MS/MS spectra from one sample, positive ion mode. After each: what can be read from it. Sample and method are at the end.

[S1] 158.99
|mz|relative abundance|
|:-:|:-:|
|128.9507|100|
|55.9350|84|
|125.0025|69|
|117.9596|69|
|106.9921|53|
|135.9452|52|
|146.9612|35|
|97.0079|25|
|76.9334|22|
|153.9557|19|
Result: Reads as inorganic or metal-containing ion. Estimated probability 0.80. RT = 4.8 min

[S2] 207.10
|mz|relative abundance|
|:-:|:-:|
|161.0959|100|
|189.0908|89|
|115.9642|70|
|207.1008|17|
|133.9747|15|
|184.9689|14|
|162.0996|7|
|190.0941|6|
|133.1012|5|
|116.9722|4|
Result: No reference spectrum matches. No confident formula. RT = 4.8 min

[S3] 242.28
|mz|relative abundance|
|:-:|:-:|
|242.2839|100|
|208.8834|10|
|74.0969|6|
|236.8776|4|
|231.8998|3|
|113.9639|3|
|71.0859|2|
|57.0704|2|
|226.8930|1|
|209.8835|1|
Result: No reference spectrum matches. No confident formula. RT = 4.8 min

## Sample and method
Source: Euphorbiaceae
MS platform: Q-Exactive Plus
Preparation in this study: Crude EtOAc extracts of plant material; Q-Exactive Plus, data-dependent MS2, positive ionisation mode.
Method: Q-Exactive Plus, ddMS2, positive mode
Setting: New Caledonia
Material: plant crude extract
Extract: ethyl acetate
Title: New Caledonian Euphorbiaceae part1
Repository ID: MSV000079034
